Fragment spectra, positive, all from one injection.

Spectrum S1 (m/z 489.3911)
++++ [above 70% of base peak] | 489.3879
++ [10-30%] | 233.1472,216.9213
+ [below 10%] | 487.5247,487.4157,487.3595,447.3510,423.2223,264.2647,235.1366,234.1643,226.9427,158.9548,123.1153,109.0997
Best ion formula, uncertain: C29H54NaO4+. This ion alone may not settle the call. Elutes at 539 s.

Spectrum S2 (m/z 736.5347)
++++ [above 70% of base peak] | 736.5338 [C42H75NO7P+ (precursor)]
+ [below 10%] | 734.6353,734.4703,733.6478,733.4988,733.4585,703.5198,601.4431,600.4486 [C37H63NO3P+ loss of C5H12O4],599.4306,482.3183 [C23H49NO7P+],414.2519,413.2564,403.3189 [C26H43O3+],401.3044 [C26H41O3+],399.2379,397.2810,394.3394 [C21H49NO3P+],393.3160,393.2696,392.3154 [C24H42NO3+],343.2615 [C23H35O2+],326.8838,226.9365,200.9474,184.0663,130.0864 [C6H12NO2+],130.0612
Best ion formula, uncertain: C42H75NO7P+. This scan alone may not settle the call. Elutes at 494 s.

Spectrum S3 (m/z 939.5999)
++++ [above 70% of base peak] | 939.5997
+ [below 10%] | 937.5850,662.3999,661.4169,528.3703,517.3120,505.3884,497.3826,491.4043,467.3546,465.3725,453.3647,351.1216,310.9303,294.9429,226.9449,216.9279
Best ion formula, uncertain: C51H88O13P+. This scan alone may not settle the call. Elutes at 516 s.

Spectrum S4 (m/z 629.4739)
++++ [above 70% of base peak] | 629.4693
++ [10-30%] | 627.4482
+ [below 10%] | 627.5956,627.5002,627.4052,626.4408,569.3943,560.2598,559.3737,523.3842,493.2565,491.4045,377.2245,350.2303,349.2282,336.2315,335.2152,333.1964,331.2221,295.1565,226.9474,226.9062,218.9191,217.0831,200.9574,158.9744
Best ion formula, uncertain: C37H66NaO6+. This scan alone may not settle the call. Elutes at 542 s.

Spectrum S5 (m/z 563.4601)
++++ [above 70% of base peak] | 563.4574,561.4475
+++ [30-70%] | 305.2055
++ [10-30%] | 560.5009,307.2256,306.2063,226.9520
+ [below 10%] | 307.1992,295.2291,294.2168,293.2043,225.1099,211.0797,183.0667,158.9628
Formula candidates: C30H63N2O7+, score 0.10. Elutes at 563 s.

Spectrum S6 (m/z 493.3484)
++++ [above 70% of base peak] | 493.3458 [C27H50NaO6+ (precursor)]
+++ [30-70%] | 225.1073 [C10H18NaO4+]
++ [10-30%] | 491.3607
+ [below 10%] | 491.4252,491.3113,490.3542,465.3150 [C25H46NaO6+ loss of C2H4],455.3352,453.3298,427.3002,317.2081,273.1738,227.1143,226.1112,211.0912 [C9H16NaO4+],184.8921,167.1419,137.0561 [C6H10NaO2+]
Best ion formula, uncertain: C27H50NaO6+. Elutes at 496 s.

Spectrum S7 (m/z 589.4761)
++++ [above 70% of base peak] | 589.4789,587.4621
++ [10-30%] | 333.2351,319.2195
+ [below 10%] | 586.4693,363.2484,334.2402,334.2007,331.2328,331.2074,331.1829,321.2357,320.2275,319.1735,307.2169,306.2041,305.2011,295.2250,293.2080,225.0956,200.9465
Best ion formula, uncertain: C35H66NaO5+. This scan alone may not settle the call. Elutes at 562 s.

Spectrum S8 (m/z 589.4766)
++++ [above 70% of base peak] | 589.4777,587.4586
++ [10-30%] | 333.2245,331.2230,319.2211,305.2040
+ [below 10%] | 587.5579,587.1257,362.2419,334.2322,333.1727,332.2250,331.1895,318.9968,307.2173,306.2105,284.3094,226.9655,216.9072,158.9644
Ion formula C35H66NaO5+; adduct and structure open. This scan alone may not settle the call. Elutes at 564 s.

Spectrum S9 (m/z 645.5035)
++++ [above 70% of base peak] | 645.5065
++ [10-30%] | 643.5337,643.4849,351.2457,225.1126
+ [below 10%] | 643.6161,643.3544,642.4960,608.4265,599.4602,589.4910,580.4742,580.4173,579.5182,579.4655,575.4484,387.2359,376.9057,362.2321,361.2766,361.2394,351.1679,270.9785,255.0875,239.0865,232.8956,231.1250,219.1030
Best ion formula, uncertain: C38H70NaO6+. This scan alone may not settle the call. Elutes at 563 s.

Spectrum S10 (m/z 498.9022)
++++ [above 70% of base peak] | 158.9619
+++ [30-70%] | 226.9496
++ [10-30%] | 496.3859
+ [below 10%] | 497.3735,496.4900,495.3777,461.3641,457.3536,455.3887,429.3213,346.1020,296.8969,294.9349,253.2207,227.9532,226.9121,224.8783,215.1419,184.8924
Likely inorganic or metal-containing ion. Elutes at 544 s.

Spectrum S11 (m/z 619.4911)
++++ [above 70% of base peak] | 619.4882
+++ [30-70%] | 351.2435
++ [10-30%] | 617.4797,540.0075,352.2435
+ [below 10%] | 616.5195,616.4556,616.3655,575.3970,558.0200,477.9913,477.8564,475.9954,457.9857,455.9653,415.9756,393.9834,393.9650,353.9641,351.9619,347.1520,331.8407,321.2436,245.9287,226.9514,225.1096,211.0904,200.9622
Best ion formula, uncertain: C38H67O6+. This scan alone may not settle the call. Elutes at 555 s.

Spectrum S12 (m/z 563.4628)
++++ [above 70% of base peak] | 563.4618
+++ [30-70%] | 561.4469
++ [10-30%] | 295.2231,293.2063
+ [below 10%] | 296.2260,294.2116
Ion formula C33H64NaO5+; adduct and structure open. Elutes at 550 s.

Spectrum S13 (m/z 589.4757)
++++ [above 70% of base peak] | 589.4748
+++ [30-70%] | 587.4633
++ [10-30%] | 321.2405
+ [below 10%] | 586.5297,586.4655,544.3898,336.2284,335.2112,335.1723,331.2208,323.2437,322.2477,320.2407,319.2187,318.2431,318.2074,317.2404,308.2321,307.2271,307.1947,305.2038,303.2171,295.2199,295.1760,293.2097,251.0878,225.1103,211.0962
Formula candidates: C32H65N2O7+, score 0.17. Elutes at 552 s.

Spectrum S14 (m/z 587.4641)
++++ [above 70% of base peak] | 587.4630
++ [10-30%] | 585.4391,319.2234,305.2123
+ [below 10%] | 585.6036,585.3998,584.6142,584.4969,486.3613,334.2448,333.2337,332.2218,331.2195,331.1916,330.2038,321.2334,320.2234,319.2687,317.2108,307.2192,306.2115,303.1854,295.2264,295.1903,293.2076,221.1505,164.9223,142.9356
Best ion formula, uncertain: C35H64NaO5+. This scan alone may not settle the call. Elutes at 560 s.

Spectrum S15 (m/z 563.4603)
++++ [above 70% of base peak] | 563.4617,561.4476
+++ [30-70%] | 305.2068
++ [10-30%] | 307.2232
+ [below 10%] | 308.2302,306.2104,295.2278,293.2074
Ion formula C33H64NaO5+; adduct and structure open. This scan alone may not settle the call. Elutes at 560 s.

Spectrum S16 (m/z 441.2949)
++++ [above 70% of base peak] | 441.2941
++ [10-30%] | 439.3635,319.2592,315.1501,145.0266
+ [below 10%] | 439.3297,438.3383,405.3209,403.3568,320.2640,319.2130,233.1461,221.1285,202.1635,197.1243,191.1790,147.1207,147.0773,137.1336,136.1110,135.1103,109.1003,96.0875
Ion formula C26H42NaO4+; adduct and structure open. This scan alone may not settle the call. Elutes at 509 s.

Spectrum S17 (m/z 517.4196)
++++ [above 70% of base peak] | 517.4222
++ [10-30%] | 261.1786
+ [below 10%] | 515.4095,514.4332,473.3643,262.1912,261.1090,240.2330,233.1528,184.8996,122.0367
Formula candidates: C28H57N2O6+, score 0.15. Elutes at 560 s.

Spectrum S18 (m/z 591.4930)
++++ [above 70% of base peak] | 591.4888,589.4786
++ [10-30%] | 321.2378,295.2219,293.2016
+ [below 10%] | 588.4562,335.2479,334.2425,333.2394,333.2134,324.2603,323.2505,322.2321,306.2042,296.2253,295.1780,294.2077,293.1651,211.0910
Formula candidates: C32H67N2O7+, score 0.15. Elutes at 573 s.

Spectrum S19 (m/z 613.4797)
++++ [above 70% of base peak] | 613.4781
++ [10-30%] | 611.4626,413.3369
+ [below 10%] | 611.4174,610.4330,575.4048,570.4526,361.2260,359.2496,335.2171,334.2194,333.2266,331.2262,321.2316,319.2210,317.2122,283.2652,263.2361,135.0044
Best ion formula, uncertain: C39H65O5+. This scan alone may not settle the call. Elutes at 561 s.

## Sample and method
Source given for the study: animalia
Instrument: maXis
Preparation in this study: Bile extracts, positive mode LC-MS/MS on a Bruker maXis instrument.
Material: bile
Method: positive mode LC-MS/MS, maXis
Dataset: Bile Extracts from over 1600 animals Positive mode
